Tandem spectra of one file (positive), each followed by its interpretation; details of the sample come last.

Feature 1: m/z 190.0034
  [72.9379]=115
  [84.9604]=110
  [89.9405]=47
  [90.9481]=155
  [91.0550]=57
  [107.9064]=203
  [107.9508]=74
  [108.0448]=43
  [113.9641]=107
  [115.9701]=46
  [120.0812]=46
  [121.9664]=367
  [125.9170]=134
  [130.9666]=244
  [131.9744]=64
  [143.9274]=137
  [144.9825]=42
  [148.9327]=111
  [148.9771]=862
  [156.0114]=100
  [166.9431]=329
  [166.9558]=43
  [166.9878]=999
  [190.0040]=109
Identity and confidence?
Reads as inorganic or metal-containing ion. Estimated probability 0.80. RT 27 s.

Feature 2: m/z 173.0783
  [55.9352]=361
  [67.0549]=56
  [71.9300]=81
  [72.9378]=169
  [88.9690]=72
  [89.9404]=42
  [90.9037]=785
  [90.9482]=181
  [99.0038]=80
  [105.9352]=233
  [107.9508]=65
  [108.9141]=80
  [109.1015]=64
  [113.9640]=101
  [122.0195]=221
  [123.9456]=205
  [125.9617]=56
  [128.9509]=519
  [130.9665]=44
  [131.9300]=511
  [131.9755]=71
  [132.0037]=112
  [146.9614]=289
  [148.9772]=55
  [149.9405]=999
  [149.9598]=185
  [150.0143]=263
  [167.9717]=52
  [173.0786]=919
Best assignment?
Reads as inorganic or metal-containing ion. Estimated probability 0.80. RT 30 s.

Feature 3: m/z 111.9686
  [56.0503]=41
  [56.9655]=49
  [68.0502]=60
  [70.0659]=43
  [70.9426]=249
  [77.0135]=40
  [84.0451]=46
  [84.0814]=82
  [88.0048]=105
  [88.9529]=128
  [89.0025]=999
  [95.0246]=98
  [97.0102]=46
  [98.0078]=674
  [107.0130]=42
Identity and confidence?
Formula: undetermined. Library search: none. RT 43 s.

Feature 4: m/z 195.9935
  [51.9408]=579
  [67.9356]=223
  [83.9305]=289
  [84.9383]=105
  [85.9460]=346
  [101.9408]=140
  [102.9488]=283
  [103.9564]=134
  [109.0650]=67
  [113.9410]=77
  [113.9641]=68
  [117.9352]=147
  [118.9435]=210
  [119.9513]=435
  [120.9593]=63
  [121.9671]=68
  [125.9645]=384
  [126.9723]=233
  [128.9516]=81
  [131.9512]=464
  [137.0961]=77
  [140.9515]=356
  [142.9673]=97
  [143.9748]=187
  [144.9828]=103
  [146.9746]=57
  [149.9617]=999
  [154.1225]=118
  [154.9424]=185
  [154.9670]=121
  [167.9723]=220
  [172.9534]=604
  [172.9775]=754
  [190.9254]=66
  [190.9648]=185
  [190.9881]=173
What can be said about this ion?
Reads as inorganic or metal-containing ion. Estimated probability 0.80. RT 15 s.

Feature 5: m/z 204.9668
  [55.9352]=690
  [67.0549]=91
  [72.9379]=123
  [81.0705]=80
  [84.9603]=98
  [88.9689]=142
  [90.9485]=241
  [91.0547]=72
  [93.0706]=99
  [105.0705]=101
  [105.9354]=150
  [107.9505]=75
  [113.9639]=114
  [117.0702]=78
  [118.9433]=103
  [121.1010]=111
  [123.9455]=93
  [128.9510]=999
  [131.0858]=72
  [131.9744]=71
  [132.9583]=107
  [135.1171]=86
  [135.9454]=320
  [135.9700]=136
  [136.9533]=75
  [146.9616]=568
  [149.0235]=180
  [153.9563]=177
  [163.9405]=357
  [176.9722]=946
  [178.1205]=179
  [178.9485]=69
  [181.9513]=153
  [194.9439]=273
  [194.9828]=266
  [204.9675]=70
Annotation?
Reads as inorganic or metal-containing ion. Estimated probability 0.80. RT 38 s.

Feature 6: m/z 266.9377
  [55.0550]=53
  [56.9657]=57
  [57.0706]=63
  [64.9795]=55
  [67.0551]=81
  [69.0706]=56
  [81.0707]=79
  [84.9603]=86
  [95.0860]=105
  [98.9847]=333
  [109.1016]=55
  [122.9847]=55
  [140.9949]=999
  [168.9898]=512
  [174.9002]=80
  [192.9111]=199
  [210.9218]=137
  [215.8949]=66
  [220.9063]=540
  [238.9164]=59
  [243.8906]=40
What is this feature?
Reads as inorganic or metal-containing ion. Estimated probability 0.80. RT 19 s.

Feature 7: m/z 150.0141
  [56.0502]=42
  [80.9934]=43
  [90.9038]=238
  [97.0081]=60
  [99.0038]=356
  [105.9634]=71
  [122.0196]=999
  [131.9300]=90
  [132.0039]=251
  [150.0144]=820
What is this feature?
Losses from the precursor: H2O to 132.0039, CO to 122.0196. Formula: undetermined. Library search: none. RT 67 s.

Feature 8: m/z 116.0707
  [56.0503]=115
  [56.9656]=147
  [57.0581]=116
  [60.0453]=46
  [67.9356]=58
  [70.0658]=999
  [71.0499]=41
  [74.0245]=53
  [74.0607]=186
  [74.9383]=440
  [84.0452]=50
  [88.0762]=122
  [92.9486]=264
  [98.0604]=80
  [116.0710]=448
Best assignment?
Likely Proline, O=C(O)C1CCCN1 (C5H9NO2, [M+H]+). Likely class: Carboxylic acids and derivatives. Estimated probability 0.74. RT 35 s.
Ranked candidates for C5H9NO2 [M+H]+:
  Proline, O=C(O)C1CCCN1 (74%)
  2-(prop-1-enylamino)acetic acid, CC=CNCC(=O)O (3%)
  other (23%)
Peak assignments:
  56.0503 C3H6N+ loss of C2H4O2
  60.0453 C2H6NO+ loss of C3H4O
  70.0658 C4H8N+ pyrrolinium (proline/pyrrolidine immonium)
  71.0499 C4H7O+ loss of CH3NO
  74.0245 C2H4NO2+ loss of C3H6
  74.0607 C3H8NO+ loss of C2H2O
  84.0452 C4H6NO+ loss of CH4O
  88.0762 C4H10NO+ loss of CO
  98.0604 C5H8NO+ loss of H2O
  116.0710 C5H10NO2+ (precursor)

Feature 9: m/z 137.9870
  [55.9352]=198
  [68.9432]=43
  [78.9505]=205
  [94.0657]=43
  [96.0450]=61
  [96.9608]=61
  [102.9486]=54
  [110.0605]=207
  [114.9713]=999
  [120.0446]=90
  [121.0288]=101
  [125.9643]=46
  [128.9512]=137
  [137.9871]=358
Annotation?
Reads as iron adduct ion (FeC4H6N2+). Estimated probability 0.97. RT 39 s.

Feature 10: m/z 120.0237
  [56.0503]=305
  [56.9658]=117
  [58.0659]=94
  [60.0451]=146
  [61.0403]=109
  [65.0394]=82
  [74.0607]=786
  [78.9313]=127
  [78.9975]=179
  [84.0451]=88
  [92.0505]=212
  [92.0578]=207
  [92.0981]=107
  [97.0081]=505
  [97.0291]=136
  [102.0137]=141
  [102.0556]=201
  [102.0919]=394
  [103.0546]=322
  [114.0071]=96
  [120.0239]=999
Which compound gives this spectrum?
Losses from the precursor: H2O to 102.0137. Fragments with one fitting formula: 84.0451 C4H6NO+, 60.0451 C2H6NO+, 56.0503 C3H6N+. Formula: undetermined. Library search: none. RT 42 s.

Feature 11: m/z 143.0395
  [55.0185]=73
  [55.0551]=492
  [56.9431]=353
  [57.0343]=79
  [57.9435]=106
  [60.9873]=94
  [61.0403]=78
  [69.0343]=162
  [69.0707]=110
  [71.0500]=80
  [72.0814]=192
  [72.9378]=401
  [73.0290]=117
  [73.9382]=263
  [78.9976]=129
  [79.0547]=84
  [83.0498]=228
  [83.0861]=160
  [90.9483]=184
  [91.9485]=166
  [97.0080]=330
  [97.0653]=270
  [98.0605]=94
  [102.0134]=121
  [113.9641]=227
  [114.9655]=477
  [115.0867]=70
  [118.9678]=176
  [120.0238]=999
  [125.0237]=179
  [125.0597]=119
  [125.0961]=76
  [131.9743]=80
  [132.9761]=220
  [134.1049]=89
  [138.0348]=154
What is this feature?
Fragments with one fitting formula: 98.0605 C5H8NO+, 97.0653 C6H9O+, 83.0498 C5H7O+, 79.0547 C6H7+, 71.0500 C4H7O+, 69.0707 C5H9+, 69.0343 C4H5O+, 55.0551 C4H7+. Formula: undetermined. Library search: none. RT 34 s.

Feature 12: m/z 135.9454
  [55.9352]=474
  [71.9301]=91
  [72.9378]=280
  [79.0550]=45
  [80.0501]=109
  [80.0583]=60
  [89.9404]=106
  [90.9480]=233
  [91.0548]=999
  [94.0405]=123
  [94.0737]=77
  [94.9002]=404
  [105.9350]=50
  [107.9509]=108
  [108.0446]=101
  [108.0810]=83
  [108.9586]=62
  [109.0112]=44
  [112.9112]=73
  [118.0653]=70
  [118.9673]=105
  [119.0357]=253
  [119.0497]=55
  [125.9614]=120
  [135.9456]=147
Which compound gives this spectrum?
Reads as inorganic or metal-containing ion. Estimated probability 0.80. RT 16 s.

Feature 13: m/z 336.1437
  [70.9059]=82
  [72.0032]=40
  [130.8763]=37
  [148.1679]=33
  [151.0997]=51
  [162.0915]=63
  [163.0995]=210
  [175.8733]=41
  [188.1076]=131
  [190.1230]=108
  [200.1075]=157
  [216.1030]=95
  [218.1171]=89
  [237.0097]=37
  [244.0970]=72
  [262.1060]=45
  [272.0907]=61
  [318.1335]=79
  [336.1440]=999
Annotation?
Ranked ion formulas (unconfirmed): C17H22NO6+ (score 0.94, explains 53%). If right, neutral C17H21NO6, [M+H]+. Under C17H22NO6+: fragment formulas: 244.0970 C14H14NO3+, 216.1030 C13H14NO2+, 200.1075 C13H14NO+, 190.1230 C12H16NO+, 188.1076 C12H14NO+, 162.0915 C10H12NO+. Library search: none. RT 50 s.

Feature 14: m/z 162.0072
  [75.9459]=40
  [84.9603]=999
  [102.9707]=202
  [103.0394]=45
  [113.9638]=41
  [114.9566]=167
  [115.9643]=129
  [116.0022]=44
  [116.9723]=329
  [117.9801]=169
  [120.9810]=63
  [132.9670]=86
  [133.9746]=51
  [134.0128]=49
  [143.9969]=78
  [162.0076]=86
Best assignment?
Reads as inorganic or metal-containing ion. Estimated probability 0.80. RT 24 s.

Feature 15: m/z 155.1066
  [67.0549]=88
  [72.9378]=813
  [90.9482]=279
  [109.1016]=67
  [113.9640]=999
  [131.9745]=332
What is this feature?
Ion C9H15O2+, likely [M+H]+ of C9H14O2; structure open. Much of the strong signal is not assigned to this ion. RT 43 s.

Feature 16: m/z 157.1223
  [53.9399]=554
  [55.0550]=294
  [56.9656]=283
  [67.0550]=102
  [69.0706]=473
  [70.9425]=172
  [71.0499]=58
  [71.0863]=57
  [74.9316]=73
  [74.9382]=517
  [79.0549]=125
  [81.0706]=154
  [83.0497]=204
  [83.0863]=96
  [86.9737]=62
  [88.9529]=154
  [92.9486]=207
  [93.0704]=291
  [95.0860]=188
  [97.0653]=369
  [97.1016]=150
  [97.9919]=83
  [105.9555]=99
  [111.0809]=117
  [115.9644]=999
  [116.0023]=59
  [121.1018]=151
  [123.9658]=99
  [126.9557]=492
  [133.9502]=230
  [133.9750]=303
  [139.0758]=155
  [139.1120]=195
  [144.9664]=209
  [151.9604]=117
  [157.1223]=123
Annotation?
Ion C9H17O2+, likely [M+H]+ of C9H16O2; structure open. Much of the strong signal is not assigned to this ion. RT 47 s.

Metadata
Study organism: Mus musculus
MS platform: Q Exactive Plus
Study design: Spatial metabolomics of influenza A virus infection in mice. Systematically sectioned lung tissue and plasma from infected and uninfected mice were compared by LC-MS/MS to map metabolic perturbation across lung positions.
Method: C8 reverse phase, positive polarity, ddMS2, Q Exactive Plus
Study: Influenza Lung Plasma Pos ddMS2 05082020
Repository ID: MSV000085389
